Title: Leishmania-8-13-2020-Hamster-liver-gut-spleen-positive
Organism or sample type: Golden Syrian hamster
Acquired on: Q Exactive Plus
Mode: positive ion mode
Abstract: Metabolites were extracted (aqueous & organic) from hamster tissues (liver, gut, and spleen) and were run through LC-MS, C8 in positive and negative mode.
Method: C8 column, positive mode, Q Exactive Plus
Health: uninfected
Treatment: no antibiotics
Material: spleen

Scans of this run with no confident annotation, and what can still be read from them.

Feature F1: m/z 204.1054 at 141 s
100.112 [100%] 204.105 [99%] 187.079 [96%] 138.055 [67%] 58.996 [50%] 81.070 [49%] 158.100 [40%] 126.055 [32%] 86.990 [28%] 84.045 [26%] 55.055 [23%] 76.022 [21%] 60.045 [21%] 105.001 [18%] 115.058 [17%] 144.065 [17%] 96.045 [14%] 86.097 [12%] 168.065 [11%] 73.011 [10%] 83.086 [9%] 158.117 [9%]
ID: Mass differences fit CH2O2 to 158.100. Peaks explained: 187.079 C9H15O2S+, 100.112 C6H14N+, 58.996 C2H3S+. Tentatively 2-pentyl-1,3-thiazolidine-4-carboxylic acid, CCCCCC1NC(C(=O)O)CS1 (C9H17NO2S, [M+H]+). Class: Carboxylic acids and derivatives. (p = 0.56).
Possible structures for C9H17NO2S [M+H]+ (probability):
- 2-pentyl-1,3-thiazolidine-4-carboxylic acid, CCCCCC1NC(C(=O)O)CS1, p=0.56
- 2-pentan-2-yl-1,3-thiazolidine-4-carboxylic acid, CCCC(C)C1NC(C(=O)O)CS1, p=0.07
- other, p=0.37

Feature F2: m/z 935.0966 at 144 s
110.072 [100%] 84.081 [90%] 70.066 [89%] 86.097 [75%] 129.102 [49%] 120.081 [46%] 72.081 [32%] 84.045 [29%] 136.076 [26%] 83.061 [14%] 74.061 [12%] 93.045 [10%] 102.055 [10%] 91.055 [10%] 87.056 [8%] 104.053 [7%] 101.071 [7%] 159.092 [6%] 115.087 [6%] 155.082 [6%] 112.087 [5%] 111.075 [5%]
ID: Fragments with one fitting formula: 110.072 C5H8N3+, 84.081 C5H10N+, 70.066 C4H8N+. Often a marker: 110.072 (histidine immonium), 84.081 (lysine or pipecolate immonium), 70.066 (proline immonium); isomers are possible. Formula: undetermined. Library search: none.

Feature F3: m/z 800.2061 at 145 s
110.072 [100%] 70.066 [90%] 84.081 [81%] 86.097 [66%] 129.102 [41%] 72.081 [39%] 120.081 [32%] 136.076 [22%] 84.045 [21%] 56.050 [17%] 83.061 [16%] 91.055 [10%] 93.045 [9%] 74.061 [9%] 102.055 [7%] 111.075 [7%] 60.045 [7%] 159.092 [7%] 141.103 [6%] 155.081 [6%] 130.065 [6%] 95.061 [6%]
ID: Fragments with one fitting formula: 110.072 C5H8N3+, 84.081 C5H10N+, 70.066 C4H8N+. Often a marker: 110.072 (histidine immonium), 84.081 (lysine or pipecolate immonium), 70.066 (proline immonium); isomers are possible. Formula: undetermined. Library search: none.

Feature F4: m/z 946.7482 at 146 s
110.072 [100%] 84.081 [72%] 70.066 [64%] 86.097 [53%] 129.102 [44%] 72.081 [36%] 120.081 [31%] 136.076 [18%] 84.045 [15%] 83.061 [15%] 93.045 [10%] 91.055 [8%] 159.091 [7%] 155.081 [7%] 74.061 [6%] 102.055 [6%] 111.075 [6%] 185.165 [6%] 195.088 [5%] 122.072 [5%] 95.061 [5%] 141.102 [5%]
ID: Fragments with one fitting formula: 110.072 C5H8N3+, 84.081 C5H10N+, 70.066 C4H8N+. Often a marker: 110.072 (histidine immonium), 84.081 (lysine or pipecolate immonium), 70.066 (proline immonium); isomers are possible. Formula: undetermined. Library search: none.

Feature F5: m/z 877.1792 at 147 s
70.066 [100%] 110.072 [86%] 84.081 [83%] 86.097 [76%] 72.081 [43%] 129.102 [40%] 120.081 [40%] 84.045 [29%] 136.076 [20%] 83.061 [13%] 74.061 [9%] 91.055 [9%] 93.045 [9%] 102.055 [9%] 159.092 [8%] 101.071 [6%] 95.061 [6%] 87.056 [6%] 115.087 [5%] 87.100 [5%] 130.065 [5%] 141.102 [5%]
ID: Fragments with one fitting formula: 110.072 C5H8N3+, 84.081 C5H10N+, 70.066 C4H8N+. Often a marker: 110.072 (histidine immonium), 84.081 (lysine or pipecolate immonium), 70.066 (proline immonium); isomers are possible. Formula: undetermined. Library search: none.

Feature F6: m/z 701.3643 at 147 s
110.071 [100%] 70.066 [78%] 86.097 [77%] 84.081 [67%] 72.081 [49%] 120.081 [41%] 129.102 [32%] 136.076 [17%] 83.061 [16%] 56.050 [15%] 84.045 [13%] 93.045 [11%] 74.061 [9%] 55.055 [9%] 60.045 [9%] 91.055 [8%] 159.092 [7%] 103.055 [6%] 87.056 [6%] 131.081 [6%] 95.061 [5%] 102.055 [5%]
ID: Fragments with one fitting formula: 110.071 C5H8N3+, 86.097 C5H12N+, 70.066 C4H8N+. Often a marker: 110.071 (histidine immonium), 86.097 (leucine or isoleucine immonium), 70.066 (proline immonium); isomers are possible. Candidate ion formulas, none certain: C41H48F3N4O3+ (100% of fragment height); C44H47F2N4O2+ (100% of fragment height). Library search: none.

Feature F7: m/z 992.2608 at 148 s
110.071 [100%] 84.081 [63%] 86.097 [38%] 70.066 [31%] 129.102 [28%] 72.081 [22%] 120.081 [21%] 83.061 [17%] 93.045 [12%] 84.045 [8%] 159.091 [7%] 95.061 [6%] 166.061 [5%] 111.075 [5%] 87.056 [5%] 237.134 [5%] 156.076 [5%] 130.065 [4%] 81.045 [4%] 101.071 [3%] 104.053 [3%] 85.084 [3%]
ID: Fragments with one fitting formula: 110.071 C5H8N3+, 86.097 C5H12N+, 84.081 C5H10N+. Often a marker: 110.071 (histidine immonium), 86.097 (leucine or isoleucine immonium), 84.081 (lysine or pipecolate immonium); isomers are possible. Formula: undetermined. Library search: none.

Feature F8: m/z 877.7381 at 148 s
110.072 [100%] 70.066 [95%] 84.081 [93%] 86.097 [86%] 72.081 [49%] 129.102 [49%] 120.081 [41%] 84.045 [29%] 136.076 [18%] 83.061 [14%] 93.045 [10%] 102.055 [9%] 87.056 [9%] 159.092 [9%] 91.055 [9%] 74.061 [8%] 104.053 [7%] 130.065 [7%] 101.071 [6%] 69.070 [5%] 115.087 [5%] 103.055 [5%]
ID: Fragments with one fitting formula: 110.072 C5H8N3+, 84.081 C5H10N+, 70.066 C4H8N+. Often a marker: 110.072 (histidine immonium), 84.081 (lysine or pipecolate immonium), 70.066 (proline immonium); isomers are possible. Formula: undetermined. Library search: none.

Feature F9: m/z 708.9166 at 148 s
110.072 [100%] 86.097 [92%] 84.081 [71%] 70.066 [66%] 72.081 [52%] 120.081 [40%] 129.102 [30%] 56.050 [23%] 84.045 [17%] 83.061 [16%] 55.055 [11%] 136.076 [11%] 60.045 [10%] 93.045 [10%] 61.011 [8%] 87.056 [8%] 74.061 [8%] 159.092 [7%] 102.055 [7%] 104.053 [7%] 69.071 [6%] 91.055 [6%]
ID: Fragments with one fitting formula: 110.072 C5H8N3+, 86.097 C5H12N+, 84.081 C5H10N+. Often a marker: 110.072 (histidine immonium), 86.097 (leucine or isoleucine immonium), 84.081 (lysine or pipecolate immonium); isomers are possible. Formula: undetermined. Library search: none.

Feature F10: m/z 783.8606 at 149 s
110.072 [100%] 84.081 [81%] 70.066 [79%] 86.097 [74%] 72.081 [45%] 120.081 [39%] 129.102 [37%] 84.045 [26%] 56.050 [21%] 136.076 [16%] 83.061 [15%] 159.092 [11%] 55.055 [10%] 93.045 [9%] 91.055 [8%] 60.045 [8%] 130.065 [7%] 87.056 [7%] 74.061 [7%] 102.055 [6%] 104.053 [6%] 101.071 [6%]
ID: Fragments with one fitting formula: 110.072 C5H8N3+, 84.081 C5H10N+, 70.066 C4H8N+. Often a marker: 110.072 (histidine immonium), 84.081 (lysine or pipecolate immonium), 70.066 (proline immonium); isomers are possible. Formula: undetermined. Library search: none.

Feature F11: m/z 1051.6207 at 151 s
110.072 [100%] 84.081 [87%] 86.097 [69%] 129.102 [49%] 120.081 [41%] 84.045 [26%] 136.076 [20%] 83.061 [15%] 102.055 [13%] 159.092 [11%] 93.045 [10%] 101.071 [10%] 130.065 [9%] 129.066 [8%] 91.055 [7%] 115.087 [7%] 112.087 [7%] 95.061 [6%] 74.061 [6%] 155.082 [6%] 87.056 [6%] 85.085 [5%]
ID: Ion formula probably C48H97N2O18P2+. Class: Glycerophospholipids. This ion alone may not settle the call. (p = 0.85)

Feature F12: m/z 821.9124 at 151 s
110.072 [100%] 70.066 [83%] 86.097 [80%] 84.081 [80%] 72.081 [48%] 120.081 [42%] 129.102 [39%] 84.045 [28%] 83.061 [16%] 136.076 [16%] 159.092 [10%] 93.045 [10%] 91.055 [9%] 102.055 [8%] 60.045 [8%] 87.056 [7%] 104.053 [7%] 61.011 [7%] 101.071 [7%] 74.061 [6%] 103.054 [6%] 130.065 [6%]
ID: Fragments with one fitting formula: 110.072 C5H8N3+, 86.097 C5H12N+, 70.066 C4H8N+. Often a marker: 110.072 (histidine immonium), 86.097 (leucine or isoleucine immonium), 70.066 (proline immonium); isomers are possible. Formula: undetermined. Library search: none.

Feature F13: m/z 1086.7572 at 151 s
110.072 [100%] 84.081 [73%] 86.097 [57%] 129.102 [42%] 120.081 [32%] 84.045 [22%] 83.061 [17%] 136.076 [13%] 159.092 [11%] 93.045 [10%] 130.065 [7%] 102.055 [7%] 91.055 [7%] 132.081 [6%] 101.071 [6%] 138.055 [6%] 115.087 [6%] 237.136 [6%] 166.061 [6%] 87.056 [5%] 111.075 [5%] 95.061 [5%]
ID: Fragments with one fitting formula: 110.072 C5H8N3+, 86.097 C5H12N+, 84.081 C5H10N+. Often a marker: 110.072 (histidine immonium), 86.097 (leucine or isoleucine immonium), 84.081 (lysine or pipecolate immonium); isomers are possible. Formula: undetermined. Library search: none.

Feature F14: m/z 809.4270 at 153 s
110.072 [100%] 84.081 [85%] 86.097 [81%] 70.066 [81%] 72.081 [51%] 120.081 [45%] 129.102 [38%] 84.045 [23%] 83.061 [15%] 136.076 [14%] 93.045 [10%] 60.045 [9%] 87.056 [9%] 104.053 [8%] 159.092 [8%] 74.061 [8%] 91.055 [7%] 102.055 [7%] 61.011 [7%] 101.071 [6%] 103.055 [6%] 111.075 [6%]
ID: Fragments with one fitting formula: 110.072 C5H8N3+, 86.097 C5H12N+, 84.081 C5H10N+. Often a marker: 110.072 (histidine immonium), 86.097 (leucine or isoleucine immonium), 84.081 (lysine or pipecolate immonium); isomers are possible. Formula: undetermined. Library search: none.

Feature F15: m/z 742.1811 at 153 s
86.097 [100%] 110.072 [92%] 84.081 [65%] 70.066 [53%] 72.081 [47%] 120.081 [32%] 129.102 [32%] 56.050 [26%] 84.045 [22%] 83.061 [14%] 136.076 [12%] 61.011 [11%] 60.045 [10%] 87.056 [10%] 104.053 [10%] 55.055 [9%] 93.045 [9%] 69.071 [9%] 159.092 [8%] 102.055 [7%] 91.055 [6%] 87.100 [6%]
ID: Fragments with one fitting formula: 110.072 C5H8N3+, 86.097 C5H12N+, 84.081 C5H10N+. Often a marker: 110.072 (histidine immonium), 86.097 (leucine or isoleucine immonium), 84.081 (lysine or pipecolate immonium); isomers are possible. Formula: undetermined. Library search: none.

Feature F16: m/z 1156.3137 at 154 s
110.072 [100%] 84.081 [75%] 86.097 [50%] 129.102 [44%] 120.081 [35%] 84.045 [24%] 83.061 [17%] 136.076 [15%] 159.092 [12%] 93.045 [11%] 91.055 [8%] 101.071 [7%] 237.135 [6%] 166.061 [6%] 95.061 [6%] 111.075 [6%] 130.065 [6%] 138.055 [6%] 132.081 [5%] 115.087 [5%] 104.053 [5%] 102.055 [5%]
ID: Fragments with one fitting formula: 110.072 C5H8N3+, 86.097 C5H12N+, 84.081 C5H10N+. Often a marker: 110.072 (histidine immonium), 86.097 (leucine or isoleucine immonium), 84.081 (lysine or pipecolate immonium); isomers are possible. Formula: undetermined. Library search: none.

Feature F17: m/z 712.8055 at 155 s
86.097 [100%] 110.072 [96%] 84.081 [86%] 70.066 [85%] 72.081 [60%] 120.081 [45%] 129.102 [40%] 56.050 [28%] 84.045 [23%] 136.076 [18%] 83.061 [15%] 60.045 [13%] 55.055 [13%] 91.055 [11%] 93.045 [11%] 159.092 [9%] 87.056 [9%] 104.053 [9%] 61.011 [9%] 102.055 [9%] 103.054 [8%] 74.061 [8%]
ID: Fragments with one fitting formula: 110.072 C5H8N3+, 86.097 C5H12N+, 84.081 C5H10N+. Often a marker: 110.072 (histidine immonium), 86.097 (leucine or isoleucine immonium), 84.081 (lysine or pipecolate immonium); isomers are possible. Formula: undetermined. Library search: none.

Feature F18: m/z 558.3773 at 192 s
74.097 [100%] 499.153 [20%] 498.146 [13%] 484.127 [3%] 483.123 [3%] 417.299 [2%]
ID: Fragments with one fitting formula: 74.097 C4H12N+. Candidate ion formulas, none certain: C33H52NO6+ (54% of fragment height). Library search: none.

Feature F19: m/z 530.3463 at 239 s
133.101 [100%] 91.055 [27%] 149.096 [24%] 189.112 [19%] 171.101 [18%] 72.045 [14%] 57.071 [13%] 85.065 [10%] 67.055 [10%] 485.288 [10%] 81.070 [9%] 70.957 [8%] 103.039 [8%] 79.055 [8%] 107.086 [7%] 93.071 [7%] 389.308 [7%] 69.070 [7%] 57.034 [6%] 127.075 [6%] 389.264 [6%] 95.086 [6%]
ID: C31H48NO6+; most likely C31H44O6 as [M+NH4]+. No structure assigned. Class: Benzene and substituted derivatives. A better scan would help confirm this. (p = 0.75)

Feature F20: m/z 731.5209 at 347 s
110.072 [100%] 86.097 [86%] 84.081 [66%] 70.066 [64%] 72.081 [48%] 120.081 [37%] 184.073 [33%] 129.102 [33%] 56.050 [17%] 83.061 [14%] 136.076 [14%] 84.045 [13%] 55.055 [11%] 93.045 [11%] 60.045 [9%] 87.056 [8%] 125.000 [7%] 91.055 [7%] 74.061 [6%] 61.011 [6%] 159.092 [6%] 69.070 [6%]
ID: Fragments with one fitting formula: 110.072 C5H8N3+, 86.097 C5H12N+, 84.081 C5H10N+. Often a marker: 110.072 (histidine immonium), 84.081 (lysine or pipecolate immonium); isomers are possible. Formula: undetermined. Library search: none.

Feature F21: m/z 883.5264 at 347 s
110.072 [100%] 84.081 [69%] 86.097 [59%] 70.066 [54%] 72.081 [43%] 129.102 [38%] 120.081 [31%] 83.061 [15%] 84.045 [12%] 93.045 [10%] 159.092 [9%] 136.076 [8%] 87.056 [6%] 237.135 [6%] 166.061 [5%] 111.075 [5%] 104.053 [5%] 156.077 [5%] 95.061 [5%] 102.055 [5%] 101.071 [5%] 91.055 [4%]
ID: Fragments with one fitting formula: 110.072 C5H8N3+, 86.097 C5H12N+, 84.081 C5H10N+. Often a marker: 110.072 (histidine immonium), 86.097 (leucine or isoleucine immonium), 84.081 (lysine or pipecolate immonium); isomers are possible. Formula: undetermined. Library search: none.

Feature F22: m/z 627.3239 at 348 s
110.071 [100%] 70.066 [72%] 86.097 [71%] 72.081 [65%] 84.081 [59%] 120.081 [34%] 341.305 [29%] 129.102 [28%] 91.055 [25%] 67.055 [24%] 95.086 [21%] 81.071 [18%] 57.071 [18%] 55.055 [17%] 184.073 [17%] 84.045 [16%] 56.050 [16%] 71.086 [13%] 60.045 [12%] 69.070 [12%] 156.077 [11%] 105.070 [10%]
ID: Fragments with one fitting formula: 110.071 C5H8N3+, 86.097 C5H12N+, 70.066 C4H8N+. Often a marker: 110.071 (histidine immonium), 70.066 (proline immonium); isomers are possible. Formula: undetermined. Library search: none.
